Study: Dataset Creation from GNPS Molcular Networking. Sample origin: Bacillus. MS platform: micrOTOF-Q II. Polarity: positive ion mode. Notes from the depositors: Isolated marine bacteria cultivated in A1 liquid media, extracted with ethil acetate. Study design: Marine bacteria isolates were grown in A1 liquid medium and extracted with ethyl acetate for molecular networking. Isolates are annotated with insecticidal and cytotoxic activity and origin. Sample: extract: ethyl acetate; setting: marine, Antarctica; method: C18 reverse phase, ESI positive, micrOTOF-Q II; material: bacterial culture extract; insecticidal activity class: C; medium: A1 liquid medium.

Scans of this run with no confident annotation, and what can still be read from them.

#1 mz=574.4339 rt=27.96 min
557.4042 (100, C31H57O8+ (NH3 lost)), 355.2098 (86), 335.2585 (83), 291.2305 (71, C19H31O2+), 574.4317 (66, C31H60NO8+ (precursor)), 481.3506 (43, C28H49O6+ (C3H11NO2 lost)), 558.4073 (35), 315.1796 (32, C16H27O6+), 269.1730 (28, C15H25O4+), 121.0664 (24), 441.3194 (19, C25H45O6+ (C6H15NO2 lost)), 337.2044 (19), 336.2631 (19), 317.2433 (18), 482.3581 (17), 331.2618 (17), 133.0852 (17), 356.2167 (15), 292.2374 (15), 305.2462 (13, C20H33O2+), 559.4067 (13), 131.0715 (12), 105.0685 (11, C8H9+), 287.2377 (11, C20H31O+), 273.2165 (11), 119.0784 (10), 539.3932 (10, C31H55O7+ (H2O + NH3 lost)), 311.1897 (8)
Identity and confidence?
Ion formula probably C31H60NO8+.

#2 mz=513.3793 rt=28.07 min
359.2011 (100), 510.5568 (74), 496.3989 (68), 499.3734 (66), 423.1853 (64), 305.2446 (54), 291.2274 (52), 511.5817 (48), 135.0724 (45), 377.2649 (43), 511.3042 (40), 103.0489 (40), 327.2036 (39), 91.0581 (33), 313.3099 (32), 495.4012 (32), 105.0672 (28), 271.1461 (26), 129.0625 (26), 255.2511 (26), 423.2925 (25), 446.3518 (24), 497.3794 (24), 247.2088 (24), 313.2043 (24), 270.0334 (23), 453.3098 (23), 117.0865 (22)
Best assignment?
Ion formula probably C29H53O7+. This ion alone may not settle the call. Some main peaks are unassigned, so the spectrum may be mixed.

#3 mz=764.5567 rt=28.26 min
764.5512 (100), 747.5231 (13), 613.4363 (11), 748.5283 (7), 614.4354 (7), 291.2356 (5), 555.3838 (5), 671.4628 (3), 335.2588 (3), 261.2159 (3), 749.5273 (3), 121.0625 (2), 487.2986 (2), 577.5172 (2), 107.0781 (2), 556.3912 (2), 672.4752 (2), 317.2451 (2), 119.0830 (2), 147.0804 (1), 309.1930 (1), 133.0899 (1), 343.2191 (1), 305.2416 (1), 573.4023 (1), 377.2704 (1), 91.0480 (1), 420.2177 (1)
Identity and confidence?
Precursor loses NH3 to 747.5231.

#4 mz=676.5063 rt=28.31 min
525.3745 (100), 659.4692 (65, C36H67O10+ (NH3 lost)), 660.4808 (49), 291.2321 (44, C19H31O2+), 399.2423 (30), 526.3786 (25), 313.1949 (24, C24H25+), 292.2320 (24), 485.3457 (22, C27H49O7+ (C9H21NO3 lost)), 537.4779 (22), 335.2569 (16, C21H35O3+), 538.4944 (14), 601.4259 (14, C33H61O9+ (C3H9NO lost)), 661.4352 (13), 583.4224 (11, C33H59O8+ (C3H11NO2 lost)), 323.1919 (11), 305.2528 (10), 289.2428 (10), 121.0602 (10), 379.2732 (10), 317.2421 (9), 117.0808 (9), 273.2191 (9, C19H29O+), 95.0498 (9, C6H7O+), 291.7262 (9), 385.2641 (8), 299.2382 (8, C21H31O+), 542.1605 (8)
Annotation?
Ion formula probably C36H70NO10+. This scan alone may not settle the call.

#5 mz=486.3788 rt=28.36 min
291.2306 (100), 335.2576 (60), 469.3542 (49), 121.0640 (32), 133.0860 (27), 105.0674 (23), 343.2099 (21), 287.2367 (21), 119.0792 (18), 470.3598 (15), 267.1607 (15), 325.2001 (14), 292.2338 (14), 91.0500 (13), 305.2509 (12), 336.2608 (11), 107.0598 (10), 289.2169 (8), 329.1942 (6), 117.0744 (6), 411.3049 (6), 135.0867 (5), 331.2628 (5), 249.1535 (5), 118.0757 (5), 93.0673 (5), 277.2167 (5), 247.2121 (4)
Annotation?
Ion formula probably C27H52NO6+. Some main peaks are unassigned, so the spectrum may be mixed.

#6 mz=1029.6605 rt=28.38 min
1029.6570 (100, C51H90N8NaO12+ (precursor)), 785.4723 (3), 1012.6245 (2, C51H87N7NaO12+ (NH3 lost)), 916.5731 (2), 713.5353 (1), 423.3005 (1), 688.4932 (1), 917.5723 (1), 918.5658 (1), 642.4536 (1), 631.4413 (1), 786.4934 (1), 899.5569 (1), 957.6918 (1), 270.0226 (1), 859.4655 (1), 481.2841 (1), 520.7620 (1), 671.2243 (1), 496.4102 (1), 265.0981 (1), 454.8452 (1), 963.3008 (1), 1010.3156 (1), 414.3372 (1), 594.3698 (1)
What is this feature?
Tentatively CCC(C)C1NC(=O)C(CC(C)C)NC(=O)C(CC(=O)O)NC(=O)C(C(C)C)NC(=O)C(CC(C)C)NC(=O)C(CC(C)C)NC(=O)C(CCC(N)=O)NC(=O)CC(CCCCCCCC(C)C)OC1=O or a related isomer (C51H90N8O12, [M+Na]+). This ion alone may not settle the call.

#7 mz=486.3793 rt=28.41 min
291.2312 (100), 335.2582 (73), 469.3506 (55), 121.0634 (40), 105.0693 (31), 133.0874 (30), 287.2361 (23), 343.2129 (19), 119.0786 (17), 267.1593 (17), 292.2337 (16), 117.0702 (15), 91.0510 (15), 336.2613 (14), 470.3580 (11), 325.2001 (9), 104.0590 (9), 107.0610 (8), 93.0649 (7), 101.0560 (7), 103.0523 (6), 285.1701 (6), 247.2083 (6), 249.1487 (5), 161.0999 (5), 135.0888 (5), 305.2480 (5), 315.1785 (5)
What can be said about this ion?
Ion formula probably C27H52NO6+. Some main peaks are unassigned, so the spectrum may be mixed.

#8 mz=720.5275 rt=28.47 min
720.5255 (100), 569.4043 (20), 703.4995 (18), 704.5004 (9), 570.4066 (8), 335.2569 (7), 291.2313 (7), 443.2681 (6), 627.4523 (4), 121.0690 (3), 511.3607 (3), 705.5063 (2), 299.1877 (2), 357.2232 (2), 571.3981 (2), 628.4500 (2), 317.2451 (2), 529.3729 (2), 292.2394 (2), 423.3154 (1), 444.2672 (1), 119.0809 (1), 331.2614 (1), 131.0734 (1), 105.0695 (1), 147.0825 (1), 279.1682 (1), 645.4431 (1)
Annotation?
Precursor loses NH3 to 703.4995. Ranked ion formulas (unconfirmed): C44H70N3O5+ 0.12.

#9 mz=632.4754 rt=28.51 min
632.4730 (100, C34H66NO9+ (precursor)), 615.4454 (68, C34H63O9+ (NH3 lost)), 355.2090 (46), 481.3521 (38), 616.4519 (32), 335.2559 (27, C21H35O3+), 482.3558 (23), 337.2077 (18), 291.2383 (16), 305.2473 (14, C20H33O2+), 539.3902 (13, C31H55O7+ (C3H11NO2 lost)), 499.3678 (12), 356.2174 (11), 557.3926 (11), 105.0711 (11, C8H9+), 399.2416 (10), 540.3962 (8), 336.2628 (8), 618.4369 (7), 617.4581 (7), 331.2675 (7), 313.2007 (6, C17H29O5+), 306.2542 (6), 269.1756 (6, C15H25O4+), 91.0480 (5), 349.2781 (5), 121.0721 (5), 630.4382 (5)
What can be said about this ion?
Ion formula probably C34H66NO9+.

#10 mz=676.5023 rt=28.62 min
676.5004 (100, C36H70NO10+ (precursor)), 659.4745 (32, C36H67O10+ (NH3 lost)), 525.3793 (30), 291.2314 (19, C19H31O2+), 399.2388 (16), 660.4716 (16, C35H66NO10+ (CH4 lost)), 526.3809 (10), 583.4216 (7, C33H59O8+ (C3H11NO2 lost)), 121.0648 (6, C8H9O+), 313.1996 (6, C17H29O5+), 292.2307 (6), 335.2561 (5, C21H35O3+), 661.4713 (4), 584.4165 (4), 400.2339 (4), 331.2623 (4, C22H35O2+), 317.2447 (3, C21H33O2+), 467.3406 (3), 119.0808 (3), 543.3932 (3), 485.3423 (3, C27H49O7+ (C9H21NO3 lost)), 443.2565 (3), 379.2809 (2), 305.2480 (2, C20H33O2+), 527.3804 (2, C26H55O10+ (C10H15N lost)), 381.2300 (2), 333.2493 (2), 131.0683 (2, C6H11O3+)
What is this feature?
Ion formula probably C36H70NO10+.

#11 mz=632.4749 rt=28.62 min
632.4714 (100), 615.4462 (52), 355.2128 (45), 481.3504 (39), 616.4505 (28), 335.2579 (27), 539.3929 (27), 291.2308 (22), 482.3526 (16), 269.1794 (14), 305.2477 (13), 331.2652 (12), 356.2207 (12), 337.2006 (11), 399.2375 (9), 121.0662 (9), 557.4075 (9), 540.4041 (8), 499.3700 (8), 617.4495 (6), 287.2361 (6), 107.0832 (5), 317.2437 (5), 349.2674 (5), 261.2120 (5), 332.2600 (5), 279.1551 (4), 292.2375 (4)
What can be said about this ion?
Precursor loses NH3 to 615.4462.

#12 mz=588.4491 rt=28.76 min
571.4194 (100, C32H59O8+ (NH3 lost)), 311.1853 (98, C17H27O5+), 291.2326 (98, C19H31O2+), 588.4440 (80, C32H62NO8+ (precursor)), 355.2119 (67), 572.4262 (46), 349.2699 (46), 437.3240 (42), 331.2629 (37), 495.3646 (37, C29H51O6+ (C3H11NO2 lost)), 305.2472 (36, C20H33O2+), 121.0667 (36), 293.1789 (32), 261.2214 (23, C18H29O+), 287.2352 (23, C20H31O+), 513.3787 (21, C29H53O7+ (C3H9NO lost)), 312.1881 (19), 105.0678 (16, C8H9+), 292.2322 (15), 269.1725 (14, C15H25O4+), 455.3337 (13, C26H47O6+ (C6H15NO2 lost)), 496.3756 (12), 438.3244 (11), 350.2698 (11), 573.4163 (11), 336.2595 (10), 119.0504 (10, C8H7O+), 337.2001 (9)
What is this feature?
Ion formula probably C32H62NO8+.

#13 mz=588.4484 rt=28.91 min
571.4199 (100, C32H59O8+ (NH3 lost)), 588.4479 (81, C32H62NO8+ (precursor)), 291.2307 (77, C19H31O2+), 311.1845 (77, C17H27O5+), 355.2112 (46), 349.2733 (44), 331.2629 (43), 305.2469 (41, C20H33O2+), 572.4181 (38, C31H58NO8+ (CH4 lost)), 495.3666 (34, C29H51O6+ (C3H11NO2 lost)), 437.3266 (32), 455.3340 (29, C26H47O6+ (C6H15NO2 lost)), 293.1768 (22), 287.2374 (21, C20H31O+), 121.0620 (17), 337.2010 (16), 329.1983 (15), 312.1885 (15), 269.1796 (14), 119.0801 (12), 292.2365 (12), 261.2242 (11), 356.2133 (11), 438.3267 (11), 335.2569 (11), 303.2574 (11), 496.3690 (10), 133.0896 (10)
What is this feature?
Ion formula probably C32H62NO8+.

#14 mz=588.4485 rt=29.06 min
311.1858 (100, C17H27O5+), 291.2312 (79, C19H31O2+), 571.4216 (71, C32H59O8+ (NH3 lost)), 588.4471 (46, C32H62NO8+ (precursor)), 437.3246 (38), 331.2626 (31), 572.4260 (28), 293.1774 (24), 292.2329 (21), 355.2112 (20), 312.1890 (20), 495.3643 (20, C29H51O6+ (C3H11NO2 lost)), 121.0668 (19), 349.2728 (18), 305.2500 (18), 287.2371 (14, C20H31O+), 438.3299 (10), 105.0689 (9, C8H9+), 335.2604 (9), 332.2676 (9), 269.1754 (8, C15H25O4+), 133.0855 (8), 261.2203 (8, C18H29O+), 573.4241 (7), 91.0528 (7, C7H7+), 369.2256 (6), 496.3743 (6), 107.0691 (6, C4H11O3+)
Identity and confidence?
Ion formula probably C32H62NO8+.

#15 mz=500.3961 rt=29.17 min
291.2359 (100), 483.3711 (88, C28H51O6+ (NH3 lost)), 261.2171 (78, C18H29O+), 305.2478 (71), 349.2737 (50), 484.3821 (29), 325.1995 (27), 482.3900 (24), 343.2096 (23, C18H31O6+ (C10H23N lost)), 121.0642 (20, C8H9O+), 267.1523 (19), 105.0719 (17), 292.2365 (17), 91.0520 (16, C7H7+), 350.2752 (14), 452.3758 (14, C27H50NO4+ (CH4O2 lost)), 345.2833 (14), 301.2543 (12), 289.2186 (12), 107.0486 (10, C7H7O+), 103.0541 (10, C8H7+), 133.0932 (9), 319.2667 (8), 465.3720 (8), 441.3105 (8), 263.2407 (7), 104.0601 (7), 262.2307 (6)
What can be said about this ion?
Ion formula probably C28H54NO6+.

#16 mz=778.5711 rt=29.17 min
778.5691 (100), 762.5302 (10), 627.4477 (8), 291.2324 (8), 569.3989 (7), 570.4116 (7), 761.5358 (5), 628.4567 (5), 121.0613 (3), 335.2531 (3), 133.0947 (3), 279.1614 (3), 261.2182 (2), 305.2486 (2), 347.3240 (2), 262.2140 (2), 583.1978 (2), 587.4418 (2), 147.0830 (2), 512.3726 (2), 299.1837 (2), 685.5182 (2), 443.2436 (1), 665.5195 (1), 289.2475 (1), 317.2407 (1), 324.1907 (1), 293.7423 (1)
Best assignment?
Precursor loses NH3 to 761.5358. By mass alone: 133.0947 C5H13N2O2+.

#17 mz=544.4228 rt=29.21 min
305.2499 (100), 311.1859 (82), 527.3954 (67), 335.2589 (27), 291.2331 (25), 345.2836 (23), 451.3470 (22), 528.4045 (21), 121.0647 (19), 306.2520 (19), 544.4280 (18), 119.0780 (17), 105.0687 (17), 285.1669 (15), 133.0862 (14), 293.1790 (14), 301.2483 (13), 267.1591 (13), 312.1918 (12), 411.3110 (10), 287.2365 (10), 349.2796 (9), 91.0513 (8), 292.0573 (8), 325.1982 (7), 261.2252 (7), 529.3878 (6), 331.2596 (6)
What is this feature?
Ion formula probably C30H58NO7+.

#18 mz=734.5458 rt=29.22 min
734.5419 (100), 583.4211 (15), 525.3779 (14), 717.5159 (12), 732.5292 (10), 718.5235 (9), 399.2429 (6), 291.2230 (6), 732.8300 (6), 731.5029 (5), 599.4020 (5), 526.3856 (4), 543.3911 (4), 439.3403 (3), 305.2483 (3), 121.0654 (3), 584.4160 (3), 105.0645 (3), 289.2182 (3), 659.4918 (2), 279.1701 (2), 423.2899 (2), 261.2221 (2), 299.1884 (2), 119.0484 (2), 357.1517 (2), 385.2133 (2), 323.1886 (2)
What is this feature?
Precursor loses NH3 to 717.5159. Ranked ion formulas (unconfirmed): C45H72N3O5+ 0.11.

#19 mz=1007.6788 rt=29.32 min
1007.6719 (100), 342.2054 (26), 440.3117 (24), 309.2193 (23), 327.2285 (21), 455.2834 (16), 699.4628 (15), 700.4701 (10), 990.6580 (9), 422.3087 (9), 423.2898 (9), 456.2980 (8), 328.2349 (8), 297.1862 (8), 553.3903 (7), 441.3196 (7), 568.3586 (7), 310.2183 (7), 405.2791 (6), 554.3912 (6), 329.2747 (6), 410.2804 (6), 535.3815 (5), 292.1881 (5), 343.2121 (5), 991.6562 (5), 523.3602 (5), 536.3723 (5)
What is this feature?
Tentatively CCC(C)C1NC(=O)C(CC(C)C)NC(=O)C(CC(=O)O)NC(=O)C(C(C)C)NC(=O)C(CC(C)C)NC(=O)C(CC(C)C)NC(=O)C(CCC(N)=O)NC(=O)CC(CCCCCCCC(C)C)OC1=O or a related isomer (C51H90N8O12, [M+H]+). This scan alone may not settle the call.
